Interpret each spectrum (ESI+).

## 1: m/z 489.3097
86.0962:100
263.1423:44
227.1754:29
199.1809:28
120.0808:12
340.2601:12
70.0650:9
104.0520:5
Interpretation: Likely formula C26H40N4O5 ([M+H]+, ion C26H41N4O5+). A better scan would help confirm this. (p = 0.75). Retention 6.6 min.
Fragment ions: 70.0650 C4H8N+ | 86.0962 C5H12N+ | 120.0808 C8H10N+ | 199.1809 C11H23N2O+ | 227.1754 C12H23N2O2+ | 263.1423 C19H19O+ | 340.2601 C18H34N3O3+

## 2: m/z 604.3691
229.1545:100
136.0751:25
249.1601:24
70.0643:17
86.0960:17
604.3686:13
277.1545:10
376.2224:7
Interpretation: Tentatively CCC(C)C(NC(=O)C(N)Cc1ccc(O)cc1)C(=O)NC(C(=O)N1CCCC1C(=O)NC(CC(C)C)C(=O)O)C(C)C or a related isomer (C31H49N5O7, [M+H]+). Likely class: Polypeptides. (p = 0.52). Retention 7.1 min.
Candidates for C31H49N5O7 [M+H]+, with the chance of each: 0.10 CCC(C)C(NC(=O)C(N)Cc1ccc(O)cc1)C(=O)NC(C(=O)N1CCCC1C(=O)NC(CC(C)C)C(=O)O)C(C)C | 0.90 not listed
Fragment ions: 70.0643 C4H8N+ | 86.0960 C5H12N+ | 136.0751 C8H10NO+ | 229.1545 C11H21N2O3+ | 249.1601 C14H21N2O2+ | 277.1545 C15H21N2O3+ | 376.2224 C20H30N3O4+ | 604.3686 precursor

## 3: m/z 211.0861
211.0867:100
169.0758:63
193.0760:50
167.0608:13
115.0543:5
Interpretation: Likely 1-acetyl beta carboline, CC(=O)c1nccc2c1[nH]c1ccccc12 (C13H10N2O, [M+H]+). (p = 0.74). Retention 8.4 min.
Candidates for C13H10N2O [M+H]+, with the chance of each: 0.74 1-acetyl beta carboline, CC(=O)c1nccc2c1[nH]c1ccccc12 | 0.05 1-(3H-benzo[e]benzimidazol-2-yl)ethanone, CC(=O)c1nc2c(ccc3ccccc32)[nH]1 | 0.21 not listed
Fragment ions: 115.0543 C9H7+ | 167.0608 C11H7N2+ | 169.0758 C11H9N2+ | 193.0760 C13H9N2+ | 211.0867 precursor

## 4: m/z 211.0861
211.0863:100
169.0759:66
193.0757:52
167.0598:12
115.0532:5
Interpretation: Likely 1-acetyl beta carboline, CC(=O)c1nccc2c1[nH]c1ccccc12 (C13H10N2O, [M+H]+). (p = 0.74). Retention 8.4 min.
Candidates for C13H10N2O [M+H]+, with the chance of each: 0.74 1-acetyl beta carboline, CC(=O)c1nccc2c1[nH]c1ccccc12 | 0.05 1-(3H-benzo[e]benzimidazol-2-yl)ethanone, CC(=O)c1nc2c(ccc3ccccc32)[nH]1 | 0.21 not listed
Fragment ions: 115.0532 C9H7+ | 167.0598 C11H7N2+ | 169.0759 C11H9N2+ | 193.0757 C13H9N2+ | 211.0863 precursor

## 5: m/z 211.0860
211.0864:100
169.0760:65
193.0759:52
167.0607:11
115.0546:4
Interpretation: Likely 1-acetyl beta carboline, CC(=O)c1nccc2c1[nH]c1ccccc12 (C13H10N2O, [M+H]+). (p = 0.74). Retention 8.4 min.
Candidates for C13H10N2O [M+H]+, with the chance of each: 0.74 1-acetyl beta carboline, CC(=O)c1nccc2c1[nH]c1ccccc12 | 0.05 1-(3H-benzo[e]benzimidazol-2-yl)ethanone, CC(=O)c1nc2c(ccc3ccccc32)[nH]1 | 0.21 not listed
Fragment ions: 115.0546 C9H7+ | 167.0607 C11H7N2+ | 169.0760 C11H9N2+ | 193.0759 C13H9N2+ | 211.0864 precursor

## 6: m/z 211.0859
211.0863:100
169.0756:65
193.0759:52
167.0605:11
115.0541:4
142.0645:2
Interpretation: Likely 1-acetyl beta carboline, CC(=O)c1nccc2c1[nH]c1ccccc12 (C13H10N2O, [M+H]+). (p = 0.74). Retention 8.6 min.
Candidates for C13H10N2O [M+H]+, with the chance of each: 0.74 1-acetyl beta carboline, CC(=O)c1nccc2c1[nH]c1ccccc12 | 0.05 1-(3H-benzo[e]benzimidazol-2-yl)ethanone, CC(=O)c1nc2c(ccc3ccccc32)[nH]1 | 0.21 not listed
Fragment ions: 115.0541 C9H7+ | 167.0605 C11H7N2+ | 169.0756 C11H9N2+ | 193.0759 C13H9N2+ | 211.0863 precursor

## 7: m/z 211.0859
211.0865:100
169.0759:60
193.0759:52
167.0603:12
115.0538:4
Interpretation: Likely 1-acetyl beta carboline, CC(=O)c1nccc2c1[nH]c1ccccc12 (C13H10N2O, [M+H]+). (p = 0.74). Retention 8.7 min.
Candidates for C13H10N2O [M+H]+, with the chance of each: 0.74 1-acetyl beta carboline, CC(=O)c1nccc2c1[nH]c1ccccc12 | 0.05 1-(3H-benzo[e]benzimidazol-2-yl)ethanone, CC(=O)c1nc2c(ccc3ccccc32)[nH]1 | 0.21 not listed
Fragment ions: 115.0538 C9H7+ | 167.0603 C11H7N2+ | 169.0759 C11H9N2+ | 193.0759 C13H9N2+ | 211.0865 precursor

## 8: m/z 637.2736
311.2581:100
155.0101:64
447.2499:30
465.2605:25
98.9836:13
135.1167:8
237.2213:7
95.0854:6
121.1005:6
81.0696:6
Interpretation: Low-mass fragments fit 135.1167 C10H15+, 95.0854 C7H11+, 81.0696 C6H9+. Retention 9.8 min.

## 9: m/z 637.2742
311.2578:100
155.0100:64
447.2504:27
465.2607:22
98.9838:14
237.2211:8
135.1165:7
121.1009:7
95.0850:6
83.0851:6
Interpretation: Low-mass fragments fit 135.1165 C10H15+, 121.1009 C9H13+, 95.0850 C7H11+, 83.0851 C6H11+. Tentative formulas, best first: C37H42NaO8+ 0.09. Retention 9.8 min.

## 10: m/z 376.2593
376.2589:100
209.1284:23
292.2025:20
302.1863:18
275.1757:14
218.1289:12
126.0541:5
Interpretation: Tentatively CC(C)(C)C(=O)Nc1cc(NC(=O)C(C)(C)C)cc(NC(=O)C(C)(C)C)c1 (C21H33N3O3, [M+H]+). Likely class: Benzene and substituted derivatives. (p = 0.68). Retention 10.0 min.
Candidates for C21H33N3O3 [M+H]+, with the chance of each: 0.68 CC(C)(C)C(=O)Nc1cc(NC(=O)C(C)(C)C)cc(NC(=O)C(C)(C)C)c1 | 0.32 not listed
Fragment ions: 126.0541 C6H8NO2+ | 209.1284 C11H17N2O2+ | 218.1289 C12H16N3O+ | 275.1757 C16H23N2O2+ | 292.2025 C16H26N3O2+ | 302.1863 C17H24N3O2+ | 376.2589 precursor

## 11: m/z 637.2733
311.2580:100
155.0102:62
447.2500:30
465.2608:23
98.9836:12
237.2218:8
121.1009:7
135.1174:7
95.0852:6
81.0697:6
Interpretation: Low-mass fragments fit 135.1174 C10H15+, 121.1009 C9H13+, 95.0852 C7H11+, 81.0697 C6H9+. Retention 10.0 min.

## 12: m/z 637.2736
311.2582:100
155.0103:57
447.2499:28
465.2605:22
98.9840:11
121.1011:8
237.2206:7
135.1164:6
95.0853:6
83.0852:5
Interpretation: Low-mass fragments fit 135.1164 C10H15+, 121.1011 C9H13+, 95.0853 C7H11+, 83.0852 C6H11+. Tentative formulas, best first: C37H42NaO8+ 0.18. Retention 10.0 min.

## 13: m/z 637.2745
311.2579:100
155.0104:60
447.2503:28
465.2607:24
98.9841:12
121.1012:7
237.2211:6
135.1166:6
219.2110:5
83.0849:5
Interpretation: Low-mass fragments fit 135.1166 C10H15+, 121.1012 C9H13+, 83.0849 C6H11+. Tentative formulas, best first: C37H42NaO8+ 0.20. Retention 10.1 min.

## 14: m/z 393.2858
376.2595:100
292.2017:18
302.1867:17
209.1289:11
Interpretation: Tentatively CC(C)(C)C(=O)Nc1cc(NC(=O)C(C)(C)C)cc(NC(=O)C(C)(C)C)c1 (C21H33N3O3, [M+NH4]+). Likely class: Benzene and substituted derivatives. (p = 0.60). Retention 10.1 min.
Candidates for C21H33N3O3 [M+NH4]+, with the chance of each: 0.60 CC(C)(C)C(=O)Nc1cc(NC(=O)C(C)(C)C)cc(NC(=O)C(C)(C)C)c1 | 0.40 not listed
Fragment ions: 209.1289 C11H17N2O2+ | 292.2017 C16H26N3O2+ | 376.2595 C21H34N3O3+

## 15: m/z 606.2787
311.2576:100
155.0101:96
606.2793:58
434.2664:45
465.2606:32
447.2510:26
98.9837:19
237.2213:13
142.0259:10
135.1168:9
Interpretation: Neutral losses: C2H8NO4P to 465.2606. Low-mass fragments fit 135.1168 C10H15+. Retention 10.1 min.

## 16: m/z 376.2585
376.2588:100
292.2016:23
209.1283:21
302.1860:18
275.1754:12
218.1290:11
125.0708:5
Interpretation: Tentatively CC(C)(C)C(=O)Nc1cc(NC(=O)C(C)(C)C)cc(NC(=O)C(C)(C)C)c1 (C21H33N3O3, [M+H]+). Likely class: Benzene and substituted derivatives. (p = 0.68). Retention 10.1 min.
Candidates for C21H33N3O3 [M+H]+, with the chance of each: 0.68 CC(C)(C)C(=O)Nc1cc(NC(=O)C(C)(C)C)cc(NC(=O)C(C)(C)C)c1 | 0.32 not listed
Fragment ions: 125.0708 C6H9N2O+ | 209.1283 C11H17N2O2+ | 218.1290 C12H16N3O+ | 275.1754 C16H23N2O2+ | 292.2016 C16H26N3O2+ | 302.1860 C17H24N3O2+ | 376.2588 precursor

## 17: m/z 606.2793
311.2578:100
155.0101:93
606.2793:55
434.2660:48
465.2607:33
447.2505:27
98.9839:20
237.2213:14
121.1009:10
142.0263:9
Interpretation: Neutral losses: C2H8NO4P to 465.2607. Low-mass fragments fit 121.1009 C9H13+. Retention 10.1 min.

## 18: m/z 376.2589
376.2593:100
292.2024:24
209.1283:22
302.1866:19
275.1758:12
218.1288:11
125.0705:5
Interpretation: Tentatively CC(C)(C)C(=O)Nc1cc(NC(=O)C(C)(C)C)cc(NC(=O)C(C)(C)C)c1 (C21H33N3O3, [M+H]+). Likely class: Benzene and substituted derivatives. (p = 0.68). Retention 10.2 min.
Candidates for C21H33N3O3 [M+H]+, with the chance of each: 0.68 CC(C)(C)C(=O)Nc1cc(NC(=O)C(C)(C)C)cc(NC(=O)C(C)(C)C)c1 | 0.32 not listed
Fragment ions: 125.0705 C6H9N2O+ | 209.1283 C11H17N2O2+ | 218.1288 C12H16N3O+ | 275.1758 C16H23N2O2+ | 292.2024 C16H26N3O2+ | 302.1866 C17H24N3O2+ | 376.2593 precursor

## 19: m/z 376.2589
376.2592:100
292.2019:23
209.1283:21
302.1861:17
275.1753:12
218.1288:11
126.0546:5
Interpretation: Tentatively CC(C)(C)C(=O)Nc1cc(NC(=O)C(C)(C)C)cc(NC(=O)C(C)(C)C)c1 (C21H33N3O3, [M+H]+). Likely class: Benzene and substituted derivatives. (p = 0.68). Retention 10.2 min.
Candidates for C21H33N3O3 [M+H]+, with the chance of each: 0.68 CC(C)(C)C(=O)Nc1cc(NC(=O)C(C)(C)C)cc(NC(=O)C(C)(C)C)c1 | 0.32 not listed
Fragment ions: 126.0546 C6H8NO2+ | 209.1283 C11H17N2O2+ | 218.1288 C12H16N3O+ | 275.1753 C16H23N2O2+ | 292.2019 C16H26N3O2+ | 302.1861 C17H24N3O2+ | 376.2592 precursor

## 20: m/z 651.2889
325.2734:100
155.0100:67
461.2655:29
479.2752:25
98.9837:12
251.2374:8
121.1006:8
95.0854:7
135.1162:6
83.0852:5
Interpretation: Likely formula C26H52O14P2 ([M+H]+, ion C26H53O14P2+). Likely class: Glycerophospholipids. (p = 0.83). Retention 10.3 min.
Candidates for C26H52O14P2 [M+H]+, with the chance of each: 0.19 CCCCCCCC=CCCCCCCCC(=O)OCC(O)COP(=O)(O)OCC(O)COP(=O)(O)OCC(O)CO (in silico) | 0.81 not listed
Fragment ions: 83.0852 C6H11+ | 95.0854 C7H11+ | 98.9837 H4O4P+ | 121.1006 C9H13+ | 135.1162 C10H15+ | 155.0100 C3H8O5P+ | 251.2374 C17H31O+ | 325.2734 C20H37O3+ | 461.2655 C23H42O7P+ | 479.2752 C23H44O8P+

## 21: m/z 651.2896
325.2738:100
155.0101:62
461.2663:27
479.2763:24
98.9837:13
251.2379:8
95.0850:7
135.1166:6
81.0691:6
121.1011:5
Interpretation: Likely formula C26H52O14P2 ([M+H]+, ion C26H53O14P2+). Likely class: Glycerophospholipids. (p = 0.83). Retention 10.4 min.
Candidates for C26H52O14P2 [M+H]+, with the chance of each: 0.19 CCCCCCCC=CCCCCCCCC(=O)OCC(O)COP(=O)(O)OCC(O)COP(=O)(O)OCC(O)CO (in silico) | 0.81 not listed
Fragment ions: 81.0691 C6H9+ | 95.0850 C7H11+ | 98.9837 H4O4P+ | 121.1011 C9H13+ | 135.1166 C10H15+ | 155.0101 C3H8O5P+ | 251.2379 C17H31O+ | 325.2738 C20H37O3+ | 461.2663 C23H42O7P+ | 479.2763 C23H44O8P+

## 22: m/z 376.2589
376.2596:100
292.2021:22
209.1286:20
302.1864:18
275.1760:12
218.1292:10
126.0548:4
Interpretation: Tentatively CC(C)(C)C(=O)Nc1cc(NC(=O)C(C)(C)C)cc(NC(=O)C(C)(C)C)c1 (C21H33N3O3, [M+H]+). (p = 0.68). Retention 10.4 min.
Candidates for C21H33N3O3 [M+H]+, with the chance of each: 0.68 CC(C)(C)C(=O)Nc1cc(NC(=O)C(C)(C)C)cc(NC(=O)C(C)(C)C)c1 | 0.32 not listed
Fragment ions: 126.0548 C6H8NO2+ | 209.1286 C11H17N2O2+ | 218.1292 C12H16N3O+ | 275.1760 C16H23N2O2+ | 292.2021 C16H26N3O2+ | 302.1864 C17H24N3O2+ | 376.2596 precursor

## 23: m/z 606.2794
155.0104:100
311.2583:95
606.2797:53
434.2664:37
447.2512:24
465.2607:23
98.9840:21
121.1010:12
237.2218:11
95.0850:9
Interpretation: Neutral losses: C2H8NO4P to 465.2607. Low-mass fragments fit 121.1010 C9H13+, 95.0850 C7H11+. Retention 10.4 min.

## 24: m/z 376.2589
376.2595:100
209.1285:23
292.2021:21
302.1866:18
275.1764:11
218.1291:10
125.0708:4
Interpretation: Tentatively CC(C)(C)C(=O)Nc1cc(NC(=O)C(C)(C)C)cc(NC(=O)C(C)(C)C)c1 (C21H33N3O3, [M+H]+). (p = 0.68). Retention 10.4 min.
Candidates for C21H33N3O3 [M+H]+, with the chance of each: 0.68 CC(C)(C)C(=O)Nc1cc(NC(=O)C(C)(C)C)cc(NC(=O)C(C)(C)C)c1 | 0.32 not listed
Fragment ions: 125.0708 C6H9N2O+ | 209.1285 C11H17N2O2+ | 218.1291 C12H16N3O+ | 275.1764 C16H23N2O2+ | 292.2021 C16H26N3O2+ | 302.1866 C17H24N3O2+ | 376.2595 precursor

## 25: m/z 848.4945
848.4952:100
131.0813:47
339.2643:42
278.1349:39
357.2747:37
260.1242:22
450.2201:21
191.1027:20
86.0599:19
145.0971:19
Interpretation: Likely formula C38H69N7O14 ([M+H]+, ion C38H70N7O14+). (p = 0.88). Retention 10.4 min.
Candidates for C38H69N7O14 [M+H]+, with the chance of each: 0.20 CCCCCCCCCCCC(O)CC(=O)NC(CCCN(O)C(C)=O)C(=O)NC(CCCN(O)C(C)=O)C(=O)NC(CO)C(=O)NC(CCCN(O)C(C)=O)C(=O)O (in silico) | 0.80 not listed
Fragment ions: 86.0599 C4H8NO+ | 131.0813 C5H11N2O2+ | 145.0971 C6H13N2O2+ | 339.2643 C19H35N2O3+ | 848.4952 precursor

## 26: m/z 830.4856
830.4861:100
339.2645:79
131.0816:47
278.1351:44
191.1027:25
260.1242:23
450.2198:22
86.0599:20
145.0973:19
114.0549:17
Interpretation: Likely Amphibactin S, CCCCCCC=CCCCCCC(=O)NC(CCCN(O)C(C)=O)C(=O)NC(CCCN(O)C(C)=O)C(=O)NC(CO)C(=O)NC(CCCN(O)C(C)=O)C(=O)O or a close isomer (C38H67N7O13, [M+H]+). Likely class: Carboxylic acids and derivatives. (p = 0.78). Retention 10.4 min.
Candidates for C38H67N7O13 [M+H]+, with the chance of each: 0.78 Amphibactin S, CCCCCCC=CCCCCCC(=O)NC(CCCN(O)C(C)=O)C(=O)NC(CCCN(O)C(C)=O)C(=O)NC(CO)C(=O)NC(CCCN(O)C(C)=O)C(=O)O | 0.22 not listed
Fragment ions: 86.0599 C4H8NO+ | 114.0549 C5H8NO2+ | 131.0816 C5H11N2O2+ | 145.0973 C6H13N2O2+ | 339.2645 C19H35N2O3+ | 830.4861 precursor

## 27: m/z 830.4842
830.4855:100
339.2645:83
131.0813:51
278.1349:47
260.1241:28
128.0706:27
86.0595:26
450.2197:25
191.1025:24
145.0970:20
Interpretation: Likely Amphibactin S, CCCCCCC=CCCCCCC(=O)NC(CCCN(O)C(C)=O)C(=O)NC(CCCN(O)C(C)=O)C(=O)NC(CO)C(=O)NC(CCCN(O)C(C)=O)C(=O)O or a close isomer (C38H67N7O13, [M+H]+). (p = 0.78). Retention 10.5 min.
Candidates for C38H67N7O13 [M+H]+, with the chance of each: 0.78 Amphibactin S, CCCCCCC=CCCCCCC(=O)NC(CCCN(O)C(C)=O)C(=O)NC(CCCN(O)C(C)=O)C(=O)NC(CO)C(=O)NC(CCCN(O)C(C)=O)C(=O)O | 0.22 not listed
Fragment ions: 86.0595 C4H8NO+ | 128.0706 C6H10NO2+ | 131.0813 C5H11N2O2+ | 145.0970 C6H13N2O2+ | 339.2645 C19H35N2O3+ | 830.4855 precursor

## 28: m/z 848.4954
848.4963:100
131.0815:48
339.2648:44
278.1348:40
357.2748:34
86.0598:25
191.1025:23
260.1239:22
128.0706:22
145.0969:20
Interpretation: Likely formula C38H69N7O14 ([M+H]+, ion C38H70N7O14+). (p = 0.90). Retention 10.5 min.
Candidates for C38H69N7O14 [M+H]+, with the chance of each: 0.20 CCCCCCCCCCCC(O)CC(=O)NC(CCCN(O)C(C)=O)C(=O)NC(CCCN(O)C(C)=O)C(=O)NC(CO)C(=O)NC(CCCN(O)C(C)=O)C(=O)O (in silico) | 0.80 not listed
Fragment ions: 86.0598 C4H8NO+ | 128.0706 C6H10NO2+ | 131.0815 C5H11N2O2+ | 145.0969 C6H13N2O2+ | 339.2648 C19H35N2O3+ | 848.4963 precursor

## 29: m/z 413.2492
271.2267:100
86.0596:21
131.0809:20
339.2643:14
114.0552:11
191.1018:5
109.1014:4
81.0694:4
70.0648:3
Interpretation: Probably LPE 13:0, C18H38NO7P, as [M+H]+. What was isolated is the M+1 isotope of that ion. (p = 0.74). Retention 10.5 min.

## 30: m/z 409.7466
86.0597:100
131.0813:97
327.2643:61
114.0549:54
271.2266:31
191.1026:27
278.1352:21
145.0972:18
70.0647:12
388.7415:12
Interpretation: Low-mass fragments fit 114.0549 C5H8NO2+, 86.0597 C4H8NO+, 70.0647 C4H8N+. Retention 10.6 min.

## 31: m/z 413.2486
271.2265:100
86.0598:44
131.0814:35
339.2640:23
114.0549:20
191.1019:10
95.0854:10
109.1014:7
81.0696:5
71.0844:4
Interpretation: Probably LPE 13:0, C18H38NO7P, as [M+H]+. What was isolated is the M+1 isotope of that ion. (p = 0.76). Retention 10.6 min.

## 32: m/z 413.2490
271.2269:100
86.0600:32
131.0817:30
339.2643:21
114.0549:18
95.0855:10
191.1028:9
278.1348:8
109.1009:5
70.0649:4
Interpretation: Probably LPE 13:0, C18H38NO7P, as [M+H]+. What was isolated is the M+1 isotope of that ion. (p = 0.74). Retention 10.6 min.

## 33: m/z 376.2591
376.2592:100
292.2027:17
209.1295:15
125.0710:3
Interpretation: Tentatively CC(C)(C)C(=O)Nc1cc(NC(=O)C(C)(C)C)cc(NC(=O)C(C)(C)C)c1 (C21H33N3O3, [M+H]+). (p = 0.53). Retention 10.6 min.
Candidates for C21H33N3O3 [M+H]+, with the chance of each: 0.53 CC(C)(C)C(=O)Nc1cc(NC(=O)C(C)(C)C)cc(NC(=O)C(C)(C)C)c1 | 0.12 N-[3,5-bis(3-methylbutanoylamino)phenyl]-3-methylbutanamide, CC(C)CC(=O)Nc1cc(NC(=O)CC(C)C)cc(NC(=O)CC(C)C)c1 | 0.35 not listed
Fragment ions: 125.0710 C6H9N2O+ | 209.1295 C11H17N2O2+ | 292.2027 C16H26N3O2+ | 376.2592 precursor

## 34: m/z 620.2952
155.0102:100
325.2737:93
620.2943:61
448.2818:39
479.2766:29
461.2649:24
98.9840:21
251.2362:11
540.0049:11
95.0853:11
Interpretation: Neutral losses: C2H8NO4P to 479.2766. Low-mass fragments fit 95.0853 C7H11+. Retention 10.7 min.

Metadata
Organism: Vibrio
MS platform: impact II
This injection: extract: Lyophilized; medium: agar; strain: MCA25
Dataset: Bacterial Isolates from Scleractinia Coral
